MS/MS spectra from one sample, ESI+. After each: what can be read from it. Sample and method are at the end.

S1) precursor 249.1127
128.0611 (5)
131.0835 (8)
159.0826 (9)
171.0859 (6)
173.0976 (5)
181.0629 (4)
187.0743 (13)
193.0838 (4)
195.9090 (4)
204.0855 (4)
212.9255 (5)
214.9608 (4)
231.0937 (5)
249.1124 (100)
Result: Best ion formula, uncertain: C14H17O4+. A better scan would help confirm this. Retention time: 172 s.

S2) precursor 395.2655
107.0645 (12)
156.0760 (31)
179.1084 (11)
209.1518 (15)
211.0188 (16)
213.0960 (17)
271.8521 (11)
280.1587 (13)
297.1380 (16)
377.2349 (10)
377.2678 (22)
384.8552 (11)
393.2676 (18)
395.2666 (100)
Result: Best ion formula, uncertain: C20H35N4O4+. A better scan would help confirm this. Retention time: 267 s.

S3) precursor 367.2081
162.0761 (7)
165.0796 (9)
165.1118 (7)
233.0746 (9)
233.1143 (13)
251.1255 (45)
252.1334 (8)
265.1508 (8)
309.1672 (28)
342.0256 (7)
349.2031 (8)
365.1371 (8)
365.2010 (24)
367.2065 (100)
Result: Best ion formula, uncertain: C18H32NaO6+. This ion alone may not settle the call. Retention time: 203 s.

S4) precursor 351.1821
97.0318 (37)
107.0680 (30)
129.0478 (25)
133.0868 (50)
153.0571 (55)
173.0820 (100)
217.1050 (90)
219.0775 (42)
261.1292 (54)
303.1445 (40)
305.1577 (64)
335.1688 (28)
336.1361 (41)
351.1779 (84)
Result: Best ion formula, uncertain: C19H27O6+. This spectrum alone may not be enough to confirm it. Some main peaks are unassigned, so the spectrum may be mixed. Retention time: 169 s.

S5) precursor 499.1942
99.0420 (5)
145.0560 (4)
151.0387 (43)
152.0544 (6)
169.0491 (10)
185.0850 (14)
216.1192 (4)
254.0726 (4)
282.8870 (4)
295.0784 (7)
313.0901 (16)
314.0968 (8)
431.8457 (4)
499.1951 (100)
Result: Best ion formula, uncertain: C25H32NaO9+. This ion alone may not settle the call. Retention time: 200 s.
Assigned peaks: 99.0420: C3H8NaO2+; 151.0387: C8H7O3+; 499.1951: C25H32NaO9+ (precursor)

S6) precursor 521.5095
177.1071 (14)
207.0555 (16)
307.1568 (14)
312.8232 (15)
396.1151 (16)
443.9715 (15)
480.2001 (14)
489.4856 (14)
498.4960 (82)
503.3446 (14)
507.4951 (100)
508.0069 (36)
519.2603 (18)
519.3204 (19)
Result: Mass differences fit CH4O to 489.4856. Formula: undetermined. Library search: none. Retention time: 261 s.

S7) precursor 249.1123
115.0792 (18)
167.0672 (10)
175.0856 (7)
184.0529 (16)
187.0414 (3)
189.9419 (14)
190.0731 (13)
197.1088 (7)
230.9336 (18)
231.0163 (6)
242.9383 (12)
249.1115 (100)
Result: The ion is C14H17O4+. A better scan would help confirm this. Retention time: 176 s.

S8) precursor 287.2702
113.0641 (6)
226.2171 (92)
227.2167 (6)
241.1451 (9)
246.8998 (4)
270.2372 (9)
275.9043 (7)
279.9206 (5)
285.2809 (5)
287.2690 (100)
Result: C16H35N2O2+; most likely C16H34N2O2 as [M+H]+. No structure assigned. A better scan would help confirm this. Retention time: 273 s.
Ranked candidates for C16H34N2O2 [M+H]+: N-[2-(2-hydroxyethylamino)ethyl]dodecanamide, CCCCCCCCCCCC(=O)NCCNCCO (0.35); none of these (0.65)
Assigned peaks: 226.2171: C14H28NO+ (loss of C2H7NO); 287.2690: C16H35N2O2+ (precursor)

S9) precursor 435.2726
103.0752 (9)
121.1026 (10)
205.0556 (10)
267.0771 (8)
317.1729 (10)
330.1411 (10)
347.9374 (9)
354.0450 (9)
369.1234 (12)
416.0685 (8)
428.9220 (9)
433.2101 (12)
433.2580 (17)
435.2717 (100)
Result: By mass alone: 121.1026 C9H13+. Formula: undetermined. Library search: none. Retention time: 249 s.

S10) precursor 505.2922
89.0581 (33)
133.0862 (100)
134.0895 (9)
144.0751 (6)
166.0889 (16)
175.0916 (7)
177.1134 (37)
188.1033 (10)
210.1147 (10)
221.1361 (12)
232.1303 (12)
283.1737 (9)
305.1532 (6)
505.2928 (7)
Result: Best ion formula, uncertain: C21H45O13+. A better scan would help confirm this. Retention time: 207 s.
Assigned peaks: 89.0581: C4H9O2+; 133.0862: C6H13O3+; 177.1134: C8H17O4+; 221.1361: C10H21O5+; 283.1737: C12H27O7+

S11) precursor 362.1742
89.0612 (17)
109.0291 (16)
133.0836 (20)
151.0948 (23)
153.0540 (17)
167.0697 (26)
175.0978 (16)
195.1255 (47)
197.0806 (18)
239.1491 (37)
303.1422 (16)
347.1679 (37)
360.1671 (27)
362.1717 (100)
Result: By mass alone: 89.0612 C4H9O2+. Often a marker: 89.0612 (polyethylene glycol unit); isomers are possible. Formula: undetermined. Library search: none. Retention time: 170 s.

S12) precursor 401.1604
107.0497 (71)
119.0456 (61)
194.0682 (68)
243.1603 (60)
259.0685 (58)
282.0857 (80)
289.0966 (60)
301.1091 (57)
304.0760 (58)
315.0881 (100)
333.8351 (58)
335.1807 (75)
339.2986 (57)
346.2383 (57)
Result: Best ion formula, uncertain: C22H25O7+. A better scan would help confirm this. Retention time: 187 s.

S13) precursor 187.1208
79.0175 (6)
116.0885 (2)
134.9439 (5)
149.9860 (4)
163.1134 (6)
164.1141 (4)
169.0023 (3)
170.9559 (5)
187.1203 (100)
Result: The ion is C10H16N2Na+. This ion alone may not settle the call. Retention time: 256 s.

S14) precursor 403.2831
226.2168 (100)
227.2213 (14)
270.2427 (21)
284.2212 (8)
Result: Best ion formula, uncertain: C20H39N2O6+. Likely class: Carboxylic acids and derivatives. Retention time: 271 s.
Ranked candidates for C20H38N2O6 [M+H]+: CCCCCCCCCCCC(=O)N(CCO)CCN(CC(=O)O)CC(=O)O (0.28); CCCCCCCCCCCC(=O)NCCN(CCOCC(=O)O)CC(=O)O (0.10); none of these (0.62)
Assigned peaks: 226.2168: C14H28NO+; 270.2427: C16H32NO2+; 284.2212: C16H30NO3+

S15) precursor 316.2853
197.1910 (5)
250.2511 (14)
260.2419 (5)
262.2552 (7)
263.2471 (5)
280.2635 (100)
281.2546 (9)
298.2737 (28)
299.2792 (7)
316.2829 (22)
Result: C18H38NO3+; most likely C18H37NO3 as [M+H]+. No structure assigned. Retention time: 288 s.
Assigned peaks: 197.1910: C13H25O+; 250.2511: C17H32N+ (loss of CH6O3); 262.2552: C18H32N+ (loss of 3 H2O); 280.2635: C18H34NO+ (loss of 2 H2O); 298.2737: C18H36NO2+ (loss of H2O); 316.2829: C18H38NO3+ (precursor)

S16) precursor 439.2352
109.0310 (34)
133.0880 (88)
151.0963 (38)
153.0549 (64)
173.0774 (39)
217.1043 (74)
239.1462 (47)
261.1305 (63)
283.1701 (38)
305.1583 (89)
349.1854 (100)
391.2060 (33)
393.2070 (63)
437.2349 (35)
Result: Formula: undetermined. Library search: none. Retention time: 183 s.

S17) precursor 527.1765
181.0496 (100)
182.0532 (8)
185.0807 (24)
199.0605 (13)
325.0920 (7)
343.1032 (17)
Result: [M+H]+ of C24H30O13; a weak lead is COc1cc(C(=O)OCC2OC(Oc3cc(OC)c(OC)c(OC)c3)C(O)C(O)C2O)cc(OC)c1O or something close to it. Likely class: Tannins. Retention time: 197 s.
Ranked candidates for C24H30O13 [M+H]+: COc1cc(C(=O)OCC2OC(Oc3cc(OC)c(OC)c(OC)c3)C(O)C(O)C2O)cc(OC)c1O (0.12); COc1cc(OC)c(OC2OC(COC(=O)c3cc(OC)c(O)c(OC)c3)C(O)C(O)C2O)c(OC)c1 (in silico) (0.04); none of these (0.84)
Assigned peaks: 181.0496: C9H9O4+; 185.0807: C9H13O4+; 199.0605: C9H11O5+; 325.0920: C15H17O8+; 343.1032: C15H19O9+

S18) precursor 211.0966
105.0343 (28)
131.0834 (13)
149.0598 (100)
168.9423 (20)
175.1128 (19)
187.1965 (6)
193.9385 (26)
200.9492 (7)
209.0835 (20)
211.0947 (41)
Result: Likely 2-(2-Hydroxyethoxy)ethyl benzoate, O=C(OCCOCCO)c1ccccc1 (C11H14O4, [M+H]+). Retention time: 200 s.
Ranked candidates for C11H14O4 [M+H]+: 2-(2-Hydroxyethoxy)ethyl benzoate, O=C(OCCOCCO)c1ccccc1 (0.70); none of these (0.30)
Assigned peaks: 105.0343: C7H5O+ benzoyl; 149.0598: C9H9O2+ (loss of C2H6O2); 211.0947: C11H15O4+ (precursor)

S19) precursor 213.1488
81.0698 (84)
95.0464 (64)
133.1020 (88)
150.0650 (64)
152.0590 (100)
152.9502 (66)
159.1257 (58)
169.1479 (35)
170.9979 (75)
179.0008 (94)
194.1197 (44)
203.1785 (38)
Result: The ion is C12H21O3+. A better scan would help confirm this. Some main peaks are unassigned, so the spectrum may be mixed. Retention time: 252 s.

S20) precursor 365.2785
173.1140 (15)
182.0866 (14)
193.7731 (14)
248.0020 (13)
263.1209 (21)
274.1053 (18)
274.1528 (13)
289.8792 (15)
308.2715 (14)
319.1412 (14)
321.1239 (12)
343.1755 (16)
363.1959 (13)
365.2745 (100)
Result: Best ion formula, uncertain: C19H38N2NaO3+. A better scan would help confirm this. Some main peaks are unassigned, so the spectrum may be mixed. Retention time: 280 s.

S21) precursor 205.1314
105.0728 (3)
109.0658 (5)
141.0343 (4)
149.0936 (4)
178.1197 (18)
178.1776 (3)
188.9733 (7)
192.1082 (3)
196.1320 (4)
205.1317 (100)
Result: The ion is C10H18N2NaO+. A better scan would help confirm this. Retention time: 195 s.
Assigned peaks: 109.0658: C7H9O+ (loss of C3H9N2Na); 149.0936: C8H14NaO+ (loss of C2H4N2); 178.1197: C9H17NNaO+ (loss of HCN); 205.1317: C10H18N2NaO+ (precursor)

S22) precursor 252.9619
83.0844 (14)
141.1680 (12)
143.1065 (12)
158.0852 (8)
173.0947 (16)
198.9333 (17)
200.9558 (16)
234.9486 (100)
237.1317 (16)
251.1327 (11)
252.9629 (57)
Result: Reads as inorganic or metal-containing ion. A better scan would help confirm this. Retention time: 252 s.

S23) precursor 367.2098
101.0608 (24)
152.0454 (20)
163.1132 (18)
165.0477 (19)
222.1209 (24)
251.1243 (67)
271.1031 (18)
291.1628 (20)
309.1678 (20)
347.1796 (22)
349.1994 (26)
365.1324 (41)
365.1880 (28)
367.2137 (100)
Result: Mass differences fit H2O to 349.1994. Formula: undetermined. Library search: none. Retention time: 206 s.

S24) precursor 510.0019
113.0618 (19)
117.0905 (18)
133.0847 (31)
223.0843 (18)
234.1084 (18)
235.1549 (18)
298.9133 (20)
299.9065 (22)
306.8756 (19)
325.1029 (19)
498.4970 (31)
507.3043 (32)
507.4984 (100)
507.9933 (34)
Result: Formula: undetermined. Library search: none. Retention time: 251 s.

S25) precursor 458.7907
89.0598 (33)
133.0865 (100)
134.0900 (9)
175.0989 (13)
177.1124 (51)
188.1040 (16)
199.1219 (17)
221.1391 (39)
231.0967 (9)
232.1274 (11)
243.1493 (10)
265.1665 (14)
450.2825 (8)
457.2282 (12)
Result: By mass alone: 89.0598 C4H9O2+. Often a marker: 89.0598 (polyethylene glycol unit); isomers are possible. Formula: undetermined. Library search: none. Retention time: 201 s.

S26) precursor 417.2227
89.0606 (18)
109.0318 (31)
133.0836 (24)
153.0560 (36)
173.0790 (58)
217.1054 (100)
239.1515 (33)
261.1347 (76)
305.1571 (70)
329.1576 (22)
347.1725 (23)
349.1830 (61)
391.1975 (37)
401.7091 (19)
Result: By mass alone: 89.0606 C4H9O2+. Often a marker: 89.0606 (polyethylene glycol unit); isomers are possible. Tentative formulas, best first: C19H33N2O8+ (score 0.22, explains 81%). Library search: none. Retention time: 179 s.

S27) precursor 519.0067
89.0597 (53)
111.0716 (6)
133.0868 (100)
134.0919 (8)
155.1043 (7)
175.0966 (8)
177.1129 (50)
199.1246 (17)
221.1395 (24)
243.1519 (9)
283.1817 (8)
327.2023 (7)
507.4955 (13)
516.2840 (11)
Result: By mass alone: 89.0597 C4H9O2+. Often a marker: 89.0597 (polyethylene glycol unit); isomers are possible. Formula: undetermined. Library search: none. Retention time: 209 s.

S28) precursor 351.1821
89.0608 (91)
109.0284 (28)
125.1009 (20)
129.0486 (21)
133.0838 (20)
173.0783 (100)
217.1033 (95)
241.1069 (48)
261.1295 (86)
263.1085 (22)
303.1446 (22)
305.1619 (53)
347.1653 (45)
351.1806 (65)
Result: Best ion formula, uncertain: C19H27O6+. This spectrum alone may not be enough to confirm it. Retention time: 168 s.

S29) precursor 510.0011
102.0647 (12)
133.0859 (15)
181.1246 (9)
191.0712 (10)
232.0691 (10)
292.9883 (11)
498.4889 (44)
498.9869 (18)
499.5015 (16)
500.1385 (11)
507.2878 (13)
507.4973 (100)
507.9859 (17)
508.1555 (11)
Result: By mass alone: 102.0647 C3H8N3O+. Formula: undetermined. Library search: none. Retention time: 245 s.

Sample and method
Organism: Homo sapiens
Acquired on: maXis
Preparation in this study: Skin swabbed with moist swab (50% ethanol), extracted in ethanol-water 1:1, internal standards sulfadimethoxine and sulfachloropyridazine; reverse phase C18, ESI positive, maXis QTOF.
Method: C18 reverse phase, ESI positive, maXis
Material: facial skin swab
Clinical group: healthy
Extract: ethanol-water 1:1
Title: Shiseido skin samples
